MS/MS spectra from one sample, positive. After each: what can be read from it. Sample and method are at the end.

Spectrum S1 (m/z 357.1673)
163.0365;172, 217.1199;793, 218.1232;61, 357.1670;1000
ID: Ion C19H26NaO5+, likely [M+Na]+ of C19H26O5; structure open. Estimated probability 0.89. It comes off at 5.2 min.
Fragment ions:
- 357.1670 C19H26NaO5+ precursor
- 217.1199 C12H18NaO2+
- 163.0365 C7H8NaO3+

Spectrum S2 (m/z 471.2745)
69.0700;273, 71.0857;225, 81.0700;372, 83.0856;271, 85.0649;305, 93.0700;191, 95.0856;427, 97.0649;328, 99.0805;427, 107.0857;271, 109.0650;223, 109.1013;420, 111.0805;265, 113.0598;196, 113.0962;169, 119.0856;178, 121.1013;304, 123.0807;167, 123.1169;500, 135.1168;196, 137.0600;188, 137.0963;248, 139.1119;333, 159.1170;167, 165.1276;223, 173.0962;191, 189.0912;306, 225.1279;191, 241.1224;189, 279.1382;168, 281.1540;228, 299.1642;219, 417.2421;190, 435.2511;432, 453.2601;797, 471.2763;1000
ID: The ion is C28H39O6+. Estimated probability 0.97. It comes off at 5.2 min.
Fragment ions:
- 471.2763 C28H39O6+ precursor
- 417.2421 C28H33O3+ loss of 3 H2O
- 299.1642 C19H23O3+
- 281.1540 C19H21O2+
- 279.1382 C19H19O2+
- 241.1224 C16H17O2+
- 225.1279 C16H17O+
- 189.0912 C12H13O2+
- 173.0962 C12H13O+
- 165.1276 C11H17O+
- 159.1170 C12H15+
- 139.1119 C9H15O+
- 137.0963 C9H13O+
- 137.0600 C8H9O2+
- 135.1168 C10H15+
- 123.1169 C9H15+
- 123.0807 C8H11O+
- 121.1013 C9H13+
- 119.0856 C9H11+
- 113.0962 C7H13O+
- 113.0598 C6H9O2+
- 111.0805 C7H11O+
- 109.1013 C8H13+
- 109.0650 C7H9O+
- 107.0857 C8H11+
- 99.0805 C6H11O+
- 97.0649 C6H9O+
- 95.0856 C7H11+
- 93.0700 C7H9+
- 85.0649 C5H9O+
- 83.0856 C6H11+
- 81.0700 C6H9+
- 71.0857 C5H11+
- 69.0700 C5H9+

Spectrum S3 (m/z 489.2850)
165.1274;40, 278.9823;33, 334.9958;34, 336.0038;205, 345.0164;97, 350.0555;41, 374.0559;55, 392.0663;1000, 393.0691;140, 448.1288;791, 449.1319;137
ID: The ion is C28H41O7+. A better scan would help confirm this. Much of the strong signal is not assigned to this ion. It comes off at 5.2 min.

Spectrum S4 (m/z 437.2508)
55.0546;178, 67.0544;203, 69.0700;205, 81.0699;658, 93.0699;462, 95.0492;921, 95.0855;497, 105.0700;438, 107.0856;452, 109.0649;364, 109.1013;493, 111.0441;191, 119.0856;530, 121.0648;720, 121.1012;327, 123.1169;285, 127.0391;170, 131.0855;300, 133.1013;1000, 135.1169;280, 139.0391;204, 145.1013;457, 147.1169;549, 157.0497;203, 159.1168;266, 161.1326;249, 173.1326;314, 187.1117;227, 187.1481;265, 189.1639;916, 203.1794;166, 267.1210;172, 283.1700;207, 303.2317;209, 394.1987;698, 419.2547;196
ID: Small ions: 173.1326 C13H17+, 161.1326 C12H17+, 159.1168 C12H15+, 157.0497 C7H9O4+, 147.1169 C11H15+, 145.1013 C11H13+, 139.0391 C7H7O3+, 135.1169 C10H15+, 133.1013 C10H13+, 131.0855 C10H11+, 127.0391 C6H7O3+, 123.1169 C9H15+, 121.1012 C9H13+, 121.0648 C8H9O+, 119.0856 C9H11+, 111.0441 C6H7O2+, 109.1013 C8H13+, 109.0649 C7H9O+, 107.0856 C8H11+, 105.0700 C8H9+, 95.0855 C7H11+, 95.0492 C6H7O+, 93.0699 C7H9+, 81.0699 C6H9+, 69.0700 C5H9+, 67.0544 C5H7+, 55.0546 C4H7+. Tentative formulas, best first: C22H38NaO7+ (94% of fragment height). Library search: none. It comes off at 5.3 min.

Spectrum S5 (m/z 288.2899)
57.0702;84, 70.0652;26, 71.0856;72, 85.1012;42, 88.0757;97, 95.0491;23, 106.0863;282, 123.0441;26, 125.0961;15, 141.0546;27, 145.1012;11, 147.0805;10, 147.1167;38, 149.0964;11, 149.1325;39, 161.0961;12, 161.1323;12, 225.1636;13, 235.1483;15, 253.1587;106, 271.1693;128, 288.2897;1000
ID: Tentative composition C17H38NO2+. Estimated probability 0.86. It comes off at 5.3 min.
Candidates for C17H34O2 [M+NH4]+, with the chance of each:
- 0.30 Methyl hexadecanoate, CCCCCCCCCCCCCCCC(=O)OC
- 0.10 FA 17:0, CCCCCCCCCCCCCCCCC(=O)O
- 0.60 other
Fragment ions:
- 288.2897 C17H38NO2+ precursor
- 149.1325 C11H17+
- 125.0961 C8H13O+
- 106.0863 C4H12NO2+
- 88.0757 C4H10NO+
- 85.1012 C6H13+
- 71.0856 C5H11+
- 70.0652 C4H8N+
- 57.0702 C4H9+

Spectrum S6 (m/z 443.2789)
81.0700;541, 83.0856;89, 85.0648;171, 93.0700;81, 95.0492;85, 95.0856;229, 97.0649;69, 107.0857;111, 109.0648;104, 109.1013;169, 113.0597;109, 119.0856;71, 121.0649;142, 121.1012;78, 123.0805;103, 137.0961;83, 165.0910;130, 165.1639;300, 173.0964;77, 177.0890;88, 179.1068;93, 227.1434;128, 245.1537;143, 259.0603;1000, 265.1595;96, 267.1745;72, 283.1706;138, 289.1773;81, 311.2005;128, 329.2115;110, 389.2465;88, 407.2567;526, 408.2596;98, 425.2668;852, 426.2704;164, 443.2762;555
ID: Small ions: 165.1639 C12H21+, 137.0961 C9H13O+, 123.0805 C8H11O+, 121.1012 C9H13+, 121.0649 C8H9O+, 119.0856 C9H11+, 113.0597 C6H9O2+, 109.1013 C8H13+, 109.0648 C7H9O+, 107.0857 C8H11+, 97.0649 C6H9O+, 95.0856 C7H11+, 95.0492 C6H7O+, 93.0700 C7H9+, 85.0648 C5H9O+, 83.0856 C6H11+, 81.0700 C6H9+. No confident formula. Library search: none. It comes off at 5.3 min.

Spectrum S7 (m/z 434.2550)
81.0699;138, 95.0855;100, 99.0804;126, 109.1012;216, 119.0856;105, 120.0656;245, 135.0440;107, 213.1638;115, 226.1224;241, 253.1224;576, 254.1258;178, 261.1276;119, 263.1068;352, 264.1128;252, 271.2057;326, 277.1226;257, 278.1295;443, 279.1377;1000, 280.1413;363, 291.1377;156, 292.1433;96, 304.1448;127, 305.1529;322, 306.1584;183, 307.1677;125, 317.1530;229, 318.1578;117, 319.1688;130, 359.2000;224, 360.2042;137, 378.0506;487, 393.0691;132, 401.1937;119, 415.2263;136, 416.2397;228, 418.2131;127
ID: Tentative composition C24H36NO6+. A better scan would help confirm this. Much of the strong signal is not assigned to this ion. It comes off at 5.3 min.

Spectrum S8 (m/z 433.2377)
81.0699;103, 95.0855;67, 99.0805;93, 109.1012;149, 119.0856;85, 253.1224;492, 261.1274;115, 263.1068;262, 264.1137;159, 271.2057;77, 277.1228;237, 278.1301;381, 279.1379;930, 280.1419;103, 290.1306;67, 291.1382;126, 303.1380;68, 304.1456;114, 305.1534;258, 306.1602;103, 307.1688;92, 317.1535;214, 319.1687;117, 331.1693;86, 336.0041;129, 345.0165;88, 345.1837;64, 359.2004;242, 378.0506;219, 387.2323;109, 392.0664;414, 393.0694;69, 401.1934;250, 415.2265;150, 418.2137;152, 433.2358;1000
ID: Tentative composition C28H33O4+. Another ion of the same compound would help confirm this. Estimated probability 0.89. It comes off at 5.3 min.
Fragment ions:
- 433.2358 C28H33O4+ precursor
- 418.2137 C27H30O4+•
- 415.2265 C28H31O3+ loss of H2O
- 387.2323 C27H31O2+ loss of CH2O2
- 359.2004 C25H27O2+ loss of C3H6O2
- 331.1693 C23H23O2+
- 319.1687 C22H23O2+
- 317.1535 C22H21O2+
- 307.1688 C21H23O2+
- 305.1534 C21H21O2+
- 304.1456 C21H20O2+•
- 303.1380 C21H19O2+
- 291.1382 C20H19O2+
- 279.1379 C19H19O2+
- 278.1301 C19H18O2+•
- 277.1228 C19H17O2+
- 271.2057 C19H27O+
- 264.1137 C18H16O2+•
- 263.1068 C18H15O2+
- 261.1274 C19H17O+
- 253.1224 C17H17O2+
- 119.0856 C9H11+
- 109.1012 C8H13+
- 99.0805 C6H11O+
- 95.0855 C7H11+
- 81.0699 C6H9+

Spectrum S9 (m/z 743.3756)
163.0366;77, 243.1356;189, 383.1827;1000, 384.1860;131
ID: Tentative composition C42H56NaO10+. Estimated probability 0.87. It comes off at 5.3 min.
Fragment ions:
- 383.1827 C21H28NaO5+
- 243.1356 C14H20NaO2+
- 163.0366 C7H8NaO3+

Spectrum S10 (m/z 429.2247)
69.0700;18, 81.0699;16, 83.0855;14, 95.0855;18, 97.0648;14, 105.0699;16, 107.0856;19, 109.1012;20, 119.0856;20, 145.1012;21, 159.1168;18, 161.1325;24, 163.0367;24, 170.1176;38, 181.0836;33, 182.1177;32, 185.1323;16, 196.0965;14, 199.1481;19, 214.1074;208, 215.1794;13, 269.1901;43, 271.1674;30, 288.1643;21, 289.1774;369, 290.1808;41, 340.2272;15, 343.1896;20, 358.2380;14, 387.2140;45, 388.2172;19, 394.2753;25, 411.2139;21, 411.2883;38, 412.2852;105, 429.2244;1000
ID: Ion C23H34NaO6+, likely [M+Na]+ of C23H34O6; structure open. Estimated probability 0.89. It comes off at 5.3 min.
Fragment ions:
- 429.2244 C23H34NaO6+ precursor
- 411.2139 C23H32NaO5+ loss of H2O
- 387.2140 C21H32NaO5+ loss of C2H2O
- 343.1896 C21H27O4+ loss of C2H7NaO2
- 289.1774 C16H26NaO3+
- 271.1674 C16H24NaO2+
- 269.1901 C19H25O+
- 199.1481 C15H19+
- 185.1323 C14H17+
- 181.0836 C8H14NaO3+
- 163.0367 C7H8NaO3+
- 161.1325 C12H17+
- 159.1168 C12H15+
- 145.1012 C11H13+
- 119.0856 C9H11+
- 109.1012 C8H13+
- 107.0856 C8H11+
- 105.0699 C8H9+
- 95.0855 C7H11+
- 81.0699 C6H9+
- 69.0700 C5H9+

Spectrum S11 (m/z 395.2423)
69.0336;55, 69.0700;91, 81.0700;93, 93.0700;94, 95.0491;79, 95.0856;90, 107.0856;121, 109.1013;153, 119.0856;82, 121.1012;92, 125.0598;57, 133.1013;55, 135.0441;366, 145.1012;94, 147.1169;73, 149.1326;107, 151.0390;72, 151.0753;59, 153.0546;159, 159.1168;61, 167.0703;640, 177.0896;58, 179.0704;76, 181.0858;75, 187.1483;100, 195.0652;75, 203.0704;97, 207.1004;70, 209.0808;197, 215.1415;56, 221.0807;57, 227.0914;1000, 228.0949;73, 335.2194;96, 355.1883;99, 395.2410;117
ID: Tentative composition C22H35O6+. Estimated probability 0.63. It comes off at 5.3 min.
Fragment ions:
- 395.2410 C22H35O6+ precursor
- 227.0914 C11H15O5+
- 221.0807 C12H13O4+
- 209.0808 C11H13O4+
- 203.0704 C12H11O3+
- 195.0652 C10H11O4+
- 187.1483 C14H19+
- 181.0858 C10H13O3+
- 179.0704 C10H11O3+
- 167.0703 C9H11O3+
- 159.1168 C12H15+
- 153.0546 C8H9O3+
- 151.0753 C9H11O2+
- 151.0390 C8H7O3+
- 149.1326 C11H17+
- 147.1169 C11H15+
- 145.1012 C11H13+
- 135.0441 C8H7O2+
- 133.1013 C10H13+
- 125.0598 C7H9O2+
- 121.1012 C9H13+
- 119.0856 C9H11+
- 109.1013 C8H13+
- 107.0856 C8H11+
- 95.0856 C7H11+
- 95.0491 C6H7O+
- 93.0700 C7H9+
- 81.0700 C6H9+
- 69.0700 C5H9+
- 69.0336 C4H5O+

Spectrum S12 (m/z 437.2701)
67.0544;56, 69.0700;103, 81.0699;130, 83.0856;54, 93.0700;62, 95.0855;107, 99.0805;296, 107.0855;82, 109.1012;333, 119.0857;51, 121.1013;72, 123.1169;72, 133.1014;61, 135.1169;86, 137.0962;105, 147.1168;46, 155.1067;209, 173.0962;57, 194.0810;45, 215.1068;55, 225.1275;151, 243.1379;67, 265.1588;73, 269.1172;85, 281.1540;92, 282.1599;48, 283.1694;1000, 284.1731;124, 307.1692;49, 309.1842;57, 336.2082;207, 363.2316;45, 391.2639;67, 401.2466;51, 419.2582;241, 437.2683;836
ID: Tentative composition C28H37O4+. Another ion of the same compound would help confirm this. Estimated probability 0.60. It comes off at 5.3 min.
Fragment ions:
- 437.2683 C28H37O4+ precursor
- 419.2582 C28H35O3+ loss of H2O
- 401.2466 C28H33O2+ loss of 2 H2O
- 391.2639 C27H35O2+ loss of CH2O2
- 363.2316 C25H31O2+ loss of C3H6O2
- 336.2082 C23H28O2+•
- 309.1842 C21H25O2+
- 307.1692 C21H23O2+
- 283.1694 C19H23O2+
- 281.1540 C19H21O2+
- 269.1172 C17H17O3+
- 265.1588 C19H21O+
- 243.1379 C16H19O2+
- 225.1275 C16H17O+
- 215.1068 C14H15O2+
- 173.0962 C12H13O+
- 155.1067 C9H15O2+
- 147.1168 C11H15+
- 137.0962 C9H13O+
- 135.1169 C10H15+
- 133.1014 C10H13+
- 123.1169 C9H15+
- 121.1013 C9H13+
- 119.0857 C9H11+
- 109.1012 C8H13+
- 107.0855 C8H11+
- 99.0805 C6H11O+
- 95.0855 C7H11+
- 93.0700 C7H9+
- 83.0856 C6H11+
- 81.0699 C6H9+
- 69.0700 C5H9+
- 67.0544 C5H7+

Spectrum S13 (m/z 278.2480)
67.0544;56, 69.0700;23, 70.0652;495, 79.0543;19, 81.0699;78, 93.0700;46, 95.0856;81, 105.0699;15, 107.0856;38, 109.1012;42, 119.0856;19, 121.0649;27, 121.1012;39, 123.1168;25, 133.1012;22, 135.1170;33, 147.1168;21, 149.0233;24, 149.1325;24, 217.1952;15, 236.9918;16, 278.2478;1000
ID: Ion C18H32NO+, likely [M+H]+ of C18H31NO; structure open. Estimated probability 0.82. It comes off at 5.4 min.
Fragment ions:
- 278.2478 C18H32NO+ precursor
- 149.1325 C11H17+
- 147.1168 C11H15+
- 135.1170 C10H15+
- 133.1012 C10H13+
- 123.1168 C9H15+
- 121.1012 C9H13+
- 121.0649 C8H9O+
- 109.1012 C8H13+
- 107.0856 C8H11+
- 95.0856 C7H11+
- 93.0700 C7H9+
- 81.0699 C6H9+
- 70.0652 C4H8N+
- 69.0700 C5H9+
- 67.0544 C5H7+

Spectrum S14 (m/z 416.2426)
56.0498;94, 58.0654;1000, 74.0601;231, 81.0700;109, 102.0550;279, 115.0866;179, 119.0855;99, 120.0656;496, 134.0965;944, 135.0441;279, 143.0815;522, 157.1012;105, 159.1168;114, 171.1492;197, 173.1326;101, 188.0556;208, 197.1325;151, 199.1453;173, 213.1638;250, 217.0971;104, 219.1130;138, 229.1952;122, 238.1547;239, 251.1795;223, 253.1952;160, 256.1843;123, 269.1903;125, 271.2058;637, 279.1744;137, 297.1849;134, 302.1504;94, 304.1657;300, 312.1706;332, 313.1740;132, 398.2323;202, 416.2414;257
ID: Ion C24H34NO5+, likely [M+H]+ of C24H33NO5; structure open. A better scan would help confirm this. Estimated probability 0.77. It comes off at 5.4 min.
Fragment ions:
- 416.2414 C24H34NO5+ precursor
- 398.2323 C24H32NO4+ loss of H2O
- 297.1849 C20H25O2+
- 279.1744 C20H23O+
- 271.2058 C19H27O+
- 269.1903 C19H25O+
- 253.1952 C19H25+
- 251.1795 C19H23+
- 229.1952 C17H25+
- 213.1638 C16H21+
- 197.1325 C15H17+
- 188.0556 C7H10NO5+
- 173.1326 C13H17+
- 159.1168 C12H15+
- 157.1012 C12H13+
- 135.0441 C8H7O2+
- 134.0965 C9H12N+
- 120.0656 C4H10NO3+
- 119.0855 C9H11+
- 102.0550 C4H8NO2+
- 81.0700 C6H9+
- 74.0601 C3H8NO+
- 58.0654 C3H8N+
- 56.0498 C3H6N+

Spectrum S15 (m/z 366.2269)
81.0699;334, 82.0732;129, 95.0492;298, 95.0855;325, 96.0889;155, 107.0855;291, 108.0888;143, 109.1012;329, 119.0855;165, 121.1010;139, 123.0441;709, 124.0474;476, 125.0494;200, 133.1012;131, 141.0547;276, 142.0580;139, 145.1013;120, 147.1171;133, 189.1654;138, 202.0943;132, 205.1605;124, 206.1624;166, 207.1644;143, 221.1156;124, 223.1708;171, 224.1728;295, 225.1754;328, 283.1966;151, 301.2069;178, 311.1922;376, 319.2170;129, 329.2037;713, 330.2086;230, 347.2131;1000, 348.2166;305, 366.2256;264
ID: Tentative composition C20H32NO5+. A better scan would help confirm this. It comes off at 5.4 min.

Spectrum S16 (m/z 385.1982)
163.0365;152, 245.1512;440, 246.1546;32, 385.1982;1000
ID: Ion C21H30NaO5+, likely [M+Na]+ of C21H30O5; structure open. Estimated probability 0.72. It comes off at 5.4 min.
Candidates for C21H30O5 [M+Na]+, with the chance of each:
- 0.06 Talarolutin A, CC1CC(=O)C2=C(O1)OC1(C)CCC3C(C)(C)C(O)CC(=O)C3(C)C1C2
- 0.04 CC1CC(=O)C2=C(O1)OC1(C)CCC3(O)C(C)(C)CCC(=O)C3(C)C1C2
- 0.90 other
Fragment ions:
- 385.1982 C21H30NaO5+ precursor
- 245.1512 C14H22NaO2+
- 163.0365 C7H8NaO3+

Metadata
Sample origin: Alternaria
Instrument: Q Exactive
This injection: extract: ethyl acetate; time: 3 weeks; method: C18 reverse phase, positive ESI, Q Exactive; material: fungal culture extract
Project: Chemical and Genetic Fungal Diversity
